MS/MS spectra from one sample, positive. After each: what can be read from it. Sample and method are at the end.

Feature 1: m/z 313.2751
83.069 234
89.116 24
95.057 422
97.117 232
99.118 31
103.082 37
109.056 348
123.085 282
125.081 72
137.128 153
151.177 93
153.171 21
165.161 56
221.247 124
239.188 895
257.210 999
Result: The ion is C19H37O3+. A better scan would help confirm this. Some main peaks are unassigned, so the spectrum may be mixed. Observed at 1405 s.

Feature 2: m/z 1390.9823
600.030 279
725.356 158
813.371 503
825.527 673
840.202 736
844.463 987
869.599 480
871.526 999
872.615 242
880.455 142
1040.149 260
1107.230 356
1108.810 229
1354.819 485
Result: Tentative composition C75H142NO17P2+. A better scan would help confirm this. Observed at 1475 s.

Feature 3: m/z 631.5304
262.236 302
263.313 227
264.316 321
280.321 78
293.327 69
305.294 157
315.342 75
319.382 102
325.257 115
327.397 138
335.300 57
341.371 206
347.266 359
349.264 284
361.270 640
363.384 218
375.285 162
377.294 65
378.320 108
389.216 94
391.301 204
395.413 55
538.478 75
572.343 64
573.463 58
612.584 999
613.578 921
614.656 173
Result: Tentative composition C38H72NaO5+. This ion alone may not settle the call. Observed at 1443 s.

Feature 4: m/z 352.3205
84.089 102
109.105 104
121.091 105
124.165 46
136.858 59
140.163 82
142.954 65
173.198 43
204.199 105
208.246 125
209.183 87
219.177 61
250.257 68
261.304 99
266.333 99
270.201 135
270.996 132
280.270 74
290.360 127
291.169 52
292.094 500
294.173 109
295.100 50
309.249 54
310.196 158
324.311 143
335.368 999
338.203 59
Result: Tentative composition C20H43NNaO2+. This ion alone may not settle the call. Some main peaks are unassigned, so the spectrum may be mixed. Observed at 1592 s.

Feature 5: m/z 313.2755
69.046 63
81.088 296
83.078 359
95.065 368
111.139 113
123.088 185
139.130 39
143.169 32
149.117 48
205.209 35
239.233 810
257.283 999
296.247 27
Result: The ion is C19H37O3+. A better scan would help confirm this. Some main peaks are unassigned, so the spectrum may be mixed. Observed at 1365 s.

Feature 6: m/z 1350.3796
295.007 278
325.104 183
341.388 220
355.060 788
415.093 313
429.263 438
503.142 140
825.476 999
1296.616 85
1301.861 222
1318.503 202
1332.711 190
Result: Likely siloxane background ion. A better scan would help confirm this. Observed at 1597 s.

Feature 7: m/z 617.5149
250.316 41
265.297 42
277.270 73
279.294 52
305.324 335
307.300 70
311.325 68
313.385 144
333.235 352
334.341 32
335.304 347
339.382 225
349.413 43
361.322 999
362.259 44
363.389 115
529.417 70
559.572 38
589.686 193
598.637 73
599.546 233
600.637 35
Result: Tentative composition C37H70NaO5+. This ion alone may not settle the call. Observed at 1417 s.

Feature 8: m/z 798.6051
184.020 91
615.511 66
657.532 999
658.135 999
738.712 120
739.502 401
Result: The ion is C45H85NO8P+. A better scan would help confirm this. Some main peaks are unassigned, so the spectrum may be mixed. Observed at 1370 s.

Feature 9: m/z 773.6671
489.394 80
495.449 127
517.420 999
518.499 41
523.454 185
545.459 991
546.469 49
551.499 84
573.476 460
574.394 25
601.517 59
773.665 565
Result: The ion is C47H90NaO6+. Observed at 1644 s.

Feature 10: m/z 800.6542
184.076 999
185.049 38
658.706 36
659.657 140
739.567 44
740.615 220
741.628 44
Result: A weak lead: PC O-38:2, C46H90NO7P, [M+H]+. A better scan would help confirm this. Observed at 1389 s.
Peak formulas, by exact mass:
  184.076 = C12H10NO+

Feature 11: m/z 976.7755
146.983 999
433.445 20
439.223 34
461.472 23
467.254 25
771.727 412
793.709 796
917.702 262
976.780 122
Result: A weak lead: PC 48:2, C56H108NO8P, [M+Na]+. Observed at 1600 s.
Peak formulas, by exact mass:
  146.983 = C2H5NaO4P+
  917.702 = C53H99NaO8P+ (loss of C3H9N)
  976.780 = C56H108NNaO8P+ (precursor)

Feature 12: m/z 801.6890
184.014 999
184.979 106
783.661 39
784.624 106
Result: C46H94N2O6P+; most likely C46H94N2O6P as [M]+. No structure assigned. Observed at 1440 s.

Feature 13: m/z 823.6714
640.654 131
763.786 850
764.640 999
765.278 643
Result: The ion is C46H93N2NaO6P+. A better scan would help confirm this. Some main peaks are unassigned, so the spectrum may be mixed. Observed at 1440 s.

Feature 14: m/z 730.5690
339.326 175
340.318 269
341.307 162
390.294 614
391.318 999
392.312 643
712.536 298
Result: Tentative composition C41H79NO7P+. The selected precursor is its M+2 isotope peak. Observed at 1323 s.

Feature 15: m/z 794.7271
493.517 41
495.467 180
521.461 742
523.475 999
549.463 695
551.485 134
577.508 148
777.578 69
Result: C49H96NO6+; most likely C49H92O6 as [M+NH4]+. No structure assigned. Class: Glycerolipids. Observed at 1645 s.
Peak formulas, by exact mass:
  521.461 = C33H61O4+
  523.475 = C33H63O4+
  577.508 = C36H67NO4+•

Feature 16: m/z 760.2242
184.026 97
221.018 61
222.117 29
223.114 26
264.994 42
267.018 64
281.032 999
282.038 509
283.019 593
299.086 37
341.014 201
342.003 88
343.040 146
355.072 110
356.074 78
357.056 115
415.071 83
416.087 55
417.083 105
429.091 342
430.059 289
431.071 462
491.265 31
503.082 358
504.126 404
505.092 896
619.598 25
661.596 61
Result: Likely siloxane background ion. A better scan would help confirm this. Observed at 1379 s.

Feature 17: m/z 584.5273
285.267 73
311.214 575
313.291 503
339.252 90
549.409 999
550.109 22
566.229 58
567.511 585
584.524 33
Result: Tentative composition C35H70NO5+. A better scan would help confirm this. Some main peaks are unassigned, so the spectrum may be mixed. Observed at 1342 s.

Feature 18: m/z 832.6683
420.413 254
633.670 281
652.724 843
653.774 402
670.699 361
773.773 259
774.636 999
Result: Tentative composition C48H91NNaO8+. This ion alone may not settle the call. Observed at 1419 s.

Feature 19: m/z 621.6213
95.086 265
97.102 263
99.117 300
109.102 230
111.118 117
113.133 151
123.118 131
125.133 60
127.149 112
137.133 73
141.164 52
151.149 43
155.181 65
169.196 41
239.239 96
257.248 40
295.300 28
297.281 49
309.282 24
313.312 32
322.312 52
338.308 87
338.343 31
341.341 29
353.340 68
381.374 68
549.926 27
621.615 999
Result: Candidate ion formulas, none certain: C41H81O3+ 0.74. If right, neutral C41H80O3, [M+H]+. Under C41H81O3+: main product ions: 381.374 C25H49O2+, 313.312 C20H41O2+, 309.282 C20H37O2+, 297.281 C19H37O2+, 257.248 C16H33O2+, 239.239 C16H31O+, 169.196 C12H25+, 155.181 C11H23+, 151.149 C11H19+, 141.164 C10H21+, 137.133 C10H17+, 127.149 C9H19+, 125.133 C9H17+, 123.118 C9H15+, 113.133 C8H17+, 111.118 C8H15+, 109.102 C8H13+, 99.117 C7H15+, 97.102 C7H13+, 95.086 C7H11+. Observed at 1604 s.

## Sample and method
Organism or sample type: Homo sapiens
Mass spectrometer: LTQ Orbitrap Velos
Sample metadata: treatment: viral protein NSP7 plasmid; strain: HEK293T; time: 48 h; material: cells
Project: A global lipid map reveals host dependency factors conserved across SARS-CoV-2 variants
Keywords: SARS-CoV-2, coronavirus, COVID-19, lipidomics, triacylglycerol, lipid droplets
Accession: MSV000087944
